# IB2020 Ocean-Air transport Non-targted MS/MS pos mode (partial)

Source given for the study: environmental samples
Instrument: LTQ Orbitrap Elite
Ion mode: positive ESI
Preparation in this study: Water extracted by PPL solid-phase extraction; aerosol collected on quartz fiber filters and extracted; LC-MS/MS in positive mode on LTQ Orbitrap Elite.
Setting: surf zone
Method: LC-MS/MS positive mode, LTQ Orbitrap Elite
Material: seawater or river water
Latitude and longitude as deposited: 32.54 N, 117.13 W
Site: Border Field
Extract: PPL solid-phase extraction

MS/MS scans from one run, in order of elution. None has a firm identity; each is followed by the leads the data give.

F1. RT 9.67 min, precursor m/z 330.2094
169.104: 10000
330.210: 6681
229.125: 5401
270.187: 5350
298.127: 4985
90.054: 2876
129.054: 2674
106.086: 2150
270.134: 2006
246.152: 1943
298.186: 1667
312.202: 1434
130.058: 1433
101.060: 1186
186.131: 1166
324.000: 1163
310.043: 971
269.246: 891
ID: C17H32NO3S+; most likely C17H31NO3S as [M+H]+. No structure assigned. Class: Carboxylic acids and derivatives. A better scan would help confirm this.
Annotated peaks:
  90.054 C3H8NO2+
  101.060 C5H9O2+
  106.086 C4H12NO2+
  129.054 C6H9O3+
  169.104 C10H17S+ (C7H15NO3 lost)
  186.131 C10H20NS+ (C7H12O3 lost)
  229.125 C12H21O2S+ (C5H11NO lost)
  246.152 C12H24NO2S+ (C5H8O lost)
  330.210 C17H32NO3S+ precursor

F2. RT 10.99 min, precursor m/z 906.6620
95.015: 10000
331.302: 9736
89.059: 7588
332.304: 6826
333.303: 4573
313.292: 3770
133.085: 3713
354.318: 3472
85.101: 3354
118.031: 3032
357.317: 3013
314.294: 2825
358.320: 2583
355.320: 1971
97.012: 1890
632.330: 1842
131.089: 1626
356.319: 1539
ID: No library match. Formula: undetermined. By mass alone: 133.085 C6H13O3+, 89.059 C4H9O2+, 85.101 C6H13+. Possible markers: 133.085 (polyethylene glycol unit), 89.059 (polyethylene glycol unit).

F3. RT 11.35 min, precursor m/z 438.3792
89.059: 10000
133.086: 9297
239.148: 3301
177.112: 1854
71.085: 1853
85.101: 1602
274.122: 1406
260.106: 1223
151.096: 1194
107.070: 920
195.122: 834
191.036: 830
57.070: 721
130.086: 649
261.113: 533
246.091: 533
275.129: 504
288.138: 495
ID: C23H52NO6+; most likely C23H48O6 as [M+NH4]+. No structure assigned. Class: Organooxygen compounds.
Annotated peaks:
  57.070 C4H9+
  71.085 C5H11+
  85.101 C6H13+
  107.070 C4H11O3+
  151.096 C6H15O4+
  195.122 C8H19O5+
  239.148 C10H23O6+ (C13H29N lost)
Ranked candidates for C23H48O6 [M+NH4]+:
  2-[2-[2-[2-(2-tridecoxyethoxy)ethoxy]ethoxy]ethoxy]ethanol, CCCCCCCCCCCCCOCCOCCOCCOCCOCCO, p=0.20
  CCCCCCCCCCCC(C)OCCOCCOCCOCCOCCO (in silico), p=0.11
  other, p=0.69
